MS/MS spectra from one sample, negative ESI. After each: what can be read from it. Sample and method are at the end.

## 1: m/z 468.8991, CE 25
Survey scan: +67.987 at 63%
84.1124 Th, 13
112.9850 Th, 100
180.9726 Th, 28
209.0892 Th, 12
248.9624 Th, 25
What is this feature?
Probably not a sample metabolite as such: salt cluster ion, C7H3O10F6Na3K-. (p = 0.67). Retention 1128 s.

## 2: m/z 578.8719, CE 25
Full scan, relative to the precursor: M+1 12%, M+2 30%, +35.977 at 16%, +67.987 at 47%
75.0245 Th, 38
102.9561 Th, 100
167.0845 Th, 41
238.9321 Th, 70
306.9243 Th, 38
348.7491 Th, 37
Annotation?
Likely inorganic or metal-containing ion. (p = 0.80). Retention 1129 s.

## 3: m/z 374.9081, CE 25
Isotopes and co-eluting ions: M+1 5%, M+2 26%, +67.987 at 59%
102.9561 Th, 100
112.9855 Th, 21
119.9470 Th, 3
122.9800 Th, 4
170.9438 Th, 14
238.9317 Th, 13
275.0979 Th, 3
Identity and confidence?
Probably not a sample metabolite as such: salt cluster ion, C5H5O10ClNa5-. (p = 0.97). Retention 1129 s.

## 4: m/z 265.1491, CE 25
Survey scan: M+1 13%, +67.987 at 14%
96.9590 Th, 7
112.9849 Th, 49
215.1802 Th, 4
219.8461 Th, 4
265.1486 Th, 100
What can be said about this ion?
Tentative composition C12H25O4S-. Retention 1130 s.

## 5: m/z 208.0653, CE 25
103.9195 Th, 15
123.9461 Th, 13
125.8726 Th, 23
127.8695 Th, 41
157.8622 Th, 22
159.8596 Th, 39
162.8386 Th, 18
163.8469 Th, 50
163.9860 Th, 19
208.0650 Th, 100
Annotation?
Likely inorganic or metal-containing ion. (p = 0.80) The spectrum may be mixed. Retention 1129 s.

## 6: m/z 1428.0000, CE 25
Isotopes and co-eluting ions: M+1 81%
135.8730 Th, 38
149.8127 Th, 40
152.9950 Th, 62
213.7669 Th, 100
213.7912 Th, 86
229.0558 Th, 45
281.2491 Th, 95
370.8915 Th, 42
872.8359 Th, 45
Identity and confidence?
Tentative composition C79H145O17P2-. Much of the strong signal is not assigned to this ion. Retention 1129 s.

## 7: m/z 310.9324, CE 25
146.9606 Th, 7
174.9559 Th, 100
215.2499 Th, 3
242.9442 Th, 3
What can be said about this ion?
Likely inorganic or metal-containing ion. (p = 0.80) The spectrum may be mixed. Retention 1129 s.

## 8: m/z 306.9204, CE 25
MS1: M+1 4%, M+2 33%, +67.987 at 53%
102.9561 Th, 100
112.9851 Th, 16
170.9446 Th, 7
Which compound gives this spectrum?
Likely inorganic or metal-containing ion. (p = 0.80). Retention 1128 s.

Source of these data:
Organism or sample type: Homo sapiens
Acquired on: ABI Sciex 6600 TripleTOF
Preparation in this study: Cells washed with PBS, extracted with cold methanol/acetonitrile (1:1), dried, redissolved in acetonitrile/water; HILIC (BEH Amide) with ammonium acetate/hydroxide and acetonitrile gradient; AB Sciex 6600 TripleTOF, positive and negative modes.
Material: Cultured cells
Strain: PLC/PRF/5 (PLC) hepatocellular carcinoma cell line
Genotype: wild type
Sample: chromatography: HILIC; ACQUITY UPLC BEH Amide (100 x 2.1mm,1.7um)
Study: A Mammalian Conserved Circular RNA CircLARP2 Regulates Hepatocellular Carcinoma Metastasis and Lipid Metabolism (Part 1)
